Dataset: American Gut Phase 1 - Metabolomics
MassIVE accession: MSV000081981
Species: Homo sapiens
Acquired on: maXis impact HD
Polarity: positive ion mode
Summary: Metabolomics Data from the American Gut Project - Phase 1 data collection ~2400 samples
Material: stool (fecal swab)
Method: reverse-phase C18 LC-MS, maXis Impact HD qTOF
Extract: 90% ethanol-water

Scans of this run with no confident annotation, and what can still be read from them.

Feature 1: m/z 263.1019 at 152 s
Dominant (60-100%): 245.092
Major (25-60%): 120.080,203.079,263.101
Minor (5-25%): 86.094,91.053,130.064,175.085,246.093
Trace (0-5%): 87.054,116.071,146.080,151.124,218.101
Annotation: Tentatively O=C(O)CC1NC(=O)C(Cc2ccccc2)NC1=O or a related isomer (C13H14N2O4, [M+H]+). Likely class: Carboxylic acids and derivatives.
Peak formulas, by exact mass: 120.080 C8H10N+; 130.064 C9H8N+; 175.085 C10H11N2O+; 245.092 C13H13N2O3+; 263.101 precursor
Candidates for C13H14N2O4 [M+H]+, with the chance of each: O=C(O)CC1NC(=O)C(Cc2ccccc2)NC1=O 0.61; something else 0.39

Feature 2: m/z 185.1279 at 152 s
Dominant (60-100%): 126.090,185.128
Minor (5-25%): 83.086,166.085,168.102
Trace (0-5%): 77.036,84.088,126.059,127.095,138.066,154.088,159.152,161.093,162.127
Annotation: Ion C9H17N2O2+, likely [M+H]+ of C9H16N2O2; structure open.
Peak formulas, by exact mass: 83.086 C6H11+; 126.090 C7H12NO+; 185.128 precursor

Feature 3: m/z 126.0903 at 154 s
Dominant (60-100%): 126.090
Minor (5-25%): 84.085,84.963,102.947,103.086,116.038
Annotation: Best ion formula, uncertain: C7H12NO+. This scan alone may not settle the call.

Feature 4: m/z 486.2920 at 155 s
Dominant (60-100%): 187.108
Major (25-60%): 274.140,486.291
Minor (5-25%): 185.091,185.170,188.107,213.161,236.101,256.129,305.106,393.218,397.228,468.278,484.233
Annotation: Best ion formula, uncertain: C22H40N5O7+.
Peak formulas, by exact mass: 185.091 C8H13N2O3+; 187.108 C8H15N2O3+; 236.101 C11H14N3O3+; 256.129 C11H18N3O4+; 468.278 C22H38N5O6+; 486.291 precursor
Candidates for C22H39N5O7 [M+H]+, with the chance of each: CC(C)CC(NC(=O)C(N)C(C)C)C(=O)NC(CO)C(=O)N1CCCC1C(=O)NC(C)C(=O)O 0.11; something else 0.89

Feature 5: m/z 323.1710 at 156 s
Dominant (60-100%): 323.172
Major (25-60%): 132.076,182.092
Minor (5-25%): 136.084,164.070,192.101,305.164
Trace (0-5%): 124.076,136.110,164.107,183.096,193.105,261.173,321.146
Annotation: Low-mass fragments fit 164.107 C10H14NO+. Tentative formulas, best first: C15H23N4O4+ (score 0.37, explains 66%). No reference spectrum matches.

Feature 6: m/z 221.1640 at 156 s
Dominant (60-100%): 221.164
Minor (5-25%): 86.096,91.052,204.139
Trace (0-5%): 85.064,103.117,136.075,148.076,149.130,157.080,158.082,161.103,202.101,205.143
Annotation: Ion C13H21N2O+, likely [M+H]+ of C13H20N2O; structure open. This scan alone may not settle the call.
Peak formulas, by exact mass: 85.064 C5H9O+; 86.096 C5H12N+; 136.075 C8H10NO+; 204.139 C13H18NO+; 221.164 precursor
Candidates for C13H20N2O [M+H]+, with the chance of each: prilocaine, CCCNC(C)C(=O)Nc1ccccc1C 0.09; N-(5-aminopentyl)-2-phenylacetamide, NCCCCCNC(=O)Cc1ccccc1 (in silico) 0.05; N-(5-aminopentan-2-yl)-2-phenylacetamide, CC(CCCN)NC(=O)Cc1ccccc1 0.03; something else 0.83

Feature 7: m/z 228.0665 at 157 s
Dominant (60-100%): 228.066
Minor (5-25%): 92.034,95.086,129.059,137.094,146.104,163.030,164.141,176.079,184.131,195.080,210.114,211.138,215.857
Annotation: The ion is C8H15NNaO3S+. This ion alone may not settle the call.

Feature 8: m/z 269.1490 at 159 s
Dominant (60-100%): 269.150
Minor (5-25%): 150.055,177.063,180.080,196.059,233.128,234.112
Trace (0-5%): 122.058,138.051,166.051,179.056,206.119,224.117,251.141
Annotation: Best ion formula, uncertain: C13H21N2O4+.

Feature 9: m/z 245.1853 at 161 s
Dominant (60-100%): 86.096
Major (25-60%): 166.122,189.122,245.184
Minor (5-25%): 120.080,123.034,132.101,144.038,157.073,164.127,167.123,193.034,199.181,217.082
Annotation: Ion C12H25N2O3+, likely [M+H]+ of C12H24N2O3; structure open. Likely class: Carboxylic acids and derivatives.
Peak formulas, by exact mass: 86.096 C5H12N+; 120.080 C8H10N+; 132.101 C6H14NO2+; 164.127 C7H18NO3+; 166.122 C10H16NO+; 189.122 C8H17N2O3+; 245.184 precursor
Candidates for C12H24N2O3 [M+H]+, with the chance of each: Leucylleucine, CC(C)CC(N)C(=O)NC(CC(C)C)C(=O)O 0.11; H-Leu-Ile-OH, CCC(C)C(NC(=O)C(N)CC(C)C)C(=O)O 0.07; something else 0.82

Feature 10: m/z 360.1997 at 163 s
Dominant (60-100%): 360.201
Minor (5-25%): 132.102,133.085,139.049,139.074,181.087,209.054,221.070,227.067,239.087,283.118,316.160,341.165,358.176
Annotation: Low-mass fragments fit 132.102 C6H14NO2+. No formula scored well. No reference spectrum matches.

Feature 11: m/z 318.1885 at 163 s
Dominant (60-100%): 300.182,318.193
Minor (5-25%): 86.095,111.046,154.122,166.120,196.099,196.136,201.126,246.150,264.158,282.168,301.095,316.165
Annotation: Precursor loses 2 H2O to 282.168. Low-mass fragments fit 154.122 C9H16NO+, 86.095 C5H12N+. No formula scored well. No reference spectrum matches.

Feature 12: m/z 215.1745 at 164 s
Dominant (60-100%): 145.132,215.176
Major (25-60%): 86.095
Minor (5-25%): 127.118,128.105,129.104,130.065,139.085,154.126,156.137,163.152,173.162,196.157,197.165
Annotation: Ion C11H23N2O2+, likely [M+H]+ of C11H22N2O2; structure open. Likely class: Carboxylic acids and derivatives.
Peak formulas, by exact mass: 86.095 C5H12N+; 145.132 C7H17N2O+; 197.165 C11H21N2O+; 215.176 precursor

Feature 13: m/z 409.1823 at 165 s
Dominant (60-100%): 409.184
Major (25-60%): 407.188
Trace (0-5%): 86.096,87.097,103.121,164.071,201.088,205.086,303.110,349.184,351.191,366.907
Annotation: The ion is C16H34KO9+. This ion alone may not settle the call.

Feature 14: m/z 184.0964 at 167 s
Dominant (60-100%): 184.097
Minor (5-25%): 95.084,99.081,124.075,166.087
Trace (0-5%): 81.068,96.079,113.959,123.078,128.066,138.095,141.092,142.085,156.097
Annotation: The ion is C9H14NO3+.

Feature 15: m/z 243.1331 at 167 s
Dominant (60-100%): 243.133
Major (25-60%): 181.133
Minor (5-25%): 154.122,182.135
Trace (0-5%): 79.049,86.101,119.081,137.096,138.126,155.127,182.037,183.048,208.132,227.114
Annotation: Best ion formula, uncertain: C11H19N2O4+.
Peak formulas, by exact mass: 119.081 C4H11N2O2+; 137.096 C9H13O+; 154.122 C9H16NO+; 181.133 C10H17N2O+; 227.114 C11H17NO4+•; 243.133 precursor
Candidates for C11H18N2O4 [M+H]+, with the chance of each: Matsudipeptide B, CCC(C)C1NC(=O)C2(OO)CCCN2C1=O 0.20; Actinozine A, CC(C)CC1NC(=O)C2(OO)CCCN2C1=O 0.13; O=C(O)N1CCCC1CC1CCCN1C(=O)O 0.03; something else 0.64
